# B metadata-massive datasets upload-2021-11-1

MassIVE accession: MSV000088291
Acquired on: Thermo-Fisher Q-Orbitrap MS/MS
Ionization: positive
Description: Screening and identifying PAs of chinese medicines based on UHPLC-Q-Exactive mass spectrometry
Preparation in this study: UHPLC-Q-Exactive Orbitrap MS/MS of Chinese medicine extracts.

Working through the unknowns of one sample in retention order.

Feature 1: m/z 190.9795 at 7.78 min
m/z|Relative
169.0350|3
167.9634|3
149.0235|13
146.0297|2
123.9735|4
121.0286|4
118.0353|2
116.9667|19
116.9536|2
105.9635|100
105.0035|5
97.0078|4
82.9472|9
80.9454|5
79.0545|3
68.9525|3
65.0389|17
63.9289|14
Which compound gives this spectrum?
Likely calcium adduct ion: CaC3H7N2O3S+. Estimated probability 0.53.

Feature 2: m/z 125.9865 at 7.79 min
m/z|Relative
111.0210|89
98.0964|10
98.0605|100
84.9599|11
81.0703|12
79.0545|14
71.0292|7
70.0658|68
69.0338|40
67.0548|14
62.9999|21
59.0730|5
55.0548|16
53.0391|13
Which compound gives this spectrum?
No confident formula. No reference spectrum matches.

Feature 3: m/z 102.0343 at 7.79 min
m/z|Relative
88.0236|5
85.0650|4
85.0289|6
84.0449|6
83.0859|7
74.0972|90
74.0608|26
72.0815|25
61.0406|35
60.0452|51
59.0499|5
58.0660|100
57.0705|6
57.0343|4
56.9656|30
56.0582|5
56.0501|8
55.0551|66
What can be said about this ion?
No confident formula. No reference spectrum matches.

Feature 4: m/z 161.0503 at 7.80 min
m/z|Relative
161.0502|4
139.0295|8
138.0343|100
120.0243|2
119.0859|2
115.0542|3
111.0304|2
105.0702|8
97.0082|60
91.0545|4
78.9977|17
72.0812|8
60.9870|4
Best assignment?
No confident formula. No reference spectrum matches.

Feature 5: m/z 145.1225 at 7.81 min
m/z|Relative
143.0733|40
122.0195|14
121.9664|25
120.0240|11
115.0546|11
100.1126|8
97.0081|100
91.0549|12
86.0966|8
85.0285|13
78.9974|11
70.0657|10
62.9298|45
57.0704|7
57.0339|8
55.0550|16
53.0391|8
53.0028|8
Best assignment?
Fragments with one fitting formula: 100.1126 C6H14N+, 86.0966 C5H12N+, 70.0657 C4H8N+, 57.0704 C4H9+, 57.0339 C3H5O+. No confident formula. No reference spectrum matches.

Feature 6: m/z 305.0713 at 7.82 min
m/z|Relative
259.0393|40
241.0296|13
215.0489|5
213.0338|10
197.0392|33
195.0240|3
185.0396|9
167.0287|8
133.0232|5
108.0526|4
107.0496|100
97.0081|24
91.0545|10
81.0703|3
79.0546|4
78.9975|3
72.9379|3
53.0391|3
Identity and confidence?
Fragments with one fitting formula: 107.0496 C7H7O+, 91.0545 C7H7+. No confident formula. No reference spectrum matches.

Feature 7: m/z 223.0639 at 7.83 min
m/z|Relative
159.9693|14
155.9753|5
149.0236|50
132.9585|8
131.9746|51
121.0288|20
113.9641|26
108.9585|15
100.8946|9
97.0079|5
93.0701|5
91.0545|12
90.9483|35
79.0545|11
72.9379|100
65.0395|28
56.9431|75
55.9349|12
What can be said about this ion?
Likely iron adduct ion: FeC8H15N4+. Estimated probability 0.82.

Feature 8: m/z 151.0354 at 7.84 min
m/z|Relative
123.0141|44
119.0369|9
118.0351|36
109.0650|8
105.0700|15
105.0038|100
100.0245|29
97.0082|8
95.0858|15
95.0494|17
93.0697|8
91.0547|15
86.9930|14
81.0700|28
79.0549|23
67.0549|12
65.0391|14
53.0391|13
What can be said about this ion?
Fragments with one fitting formula: 95.0494 C6H7O+, 65.0391 C5H5+, 53.0391 C4H5+. No confident formula. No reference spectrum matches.

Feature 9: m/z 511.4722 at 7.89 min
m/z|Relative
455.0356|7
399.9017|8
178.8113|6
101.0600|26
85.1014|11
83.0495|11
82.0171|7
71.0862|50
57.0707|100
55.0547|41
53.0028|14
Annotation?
Main product ions: 101.0600 C5H9O2+, 71.0862 C5H11+, 57.0707 C4H9+, 55.0547 C4H7+. Ion formula probably C32H63O4+. Class: Fatty Acyls. Estimated probability 0.75.

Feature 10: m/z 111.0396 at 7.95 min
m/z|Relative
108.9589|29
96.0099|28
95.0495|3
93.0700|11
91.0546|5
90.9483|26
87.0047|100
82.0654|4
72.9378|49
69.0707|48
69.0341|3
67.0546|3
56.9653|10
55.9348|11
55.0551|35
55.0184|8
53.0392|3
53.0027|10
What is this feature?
No confident formula. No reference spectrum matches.

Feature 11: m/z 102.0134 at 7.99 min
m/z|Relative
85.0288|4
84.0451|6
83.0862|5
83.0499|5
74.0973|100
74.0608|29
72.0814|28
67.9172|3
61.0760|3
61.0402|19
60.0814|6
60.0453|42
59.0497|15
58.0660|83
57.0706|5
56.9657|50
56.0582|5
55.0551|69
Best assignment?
No confident formula. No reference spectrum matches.

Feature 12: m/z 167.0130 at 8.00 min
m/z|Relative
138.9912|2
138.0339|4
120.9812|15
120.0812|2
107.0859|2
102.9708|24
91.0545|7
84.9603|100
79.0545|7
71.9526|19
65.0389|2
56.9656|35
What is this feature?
Likely calcium adduct ion: CaC5H7N2O2+. Estimated probability 0.75.

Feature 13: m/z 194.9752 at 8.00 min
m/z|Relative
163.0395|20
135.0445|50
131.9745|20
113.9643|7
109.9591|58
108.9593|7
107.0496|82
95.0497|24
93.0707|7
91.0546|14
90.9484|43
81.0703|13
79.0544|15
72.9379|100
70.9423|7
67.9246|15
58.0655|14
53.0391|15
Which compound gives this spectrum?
No confident formula. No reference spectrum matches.

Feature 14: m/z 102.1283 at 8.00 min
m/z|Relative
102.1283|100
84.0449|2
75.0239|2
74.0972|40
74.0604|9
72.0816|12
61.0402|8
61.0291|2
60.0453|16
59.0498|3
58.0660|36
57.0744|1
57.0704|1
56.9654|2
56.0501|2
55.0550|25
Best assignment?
Mass differences fit C2H4 to 74.0972. No confident formula. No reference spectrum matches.

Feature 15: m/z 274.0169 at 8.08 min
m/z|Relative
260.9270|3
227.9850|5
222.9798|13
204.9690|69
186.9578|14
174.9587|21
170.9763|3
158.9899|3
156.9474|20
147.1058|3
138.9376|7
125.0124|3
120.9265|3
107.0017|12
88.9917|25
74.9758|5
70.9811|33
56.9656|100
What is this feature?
Likely inorganic or metal-containing ion. Estimated probability 0.80.
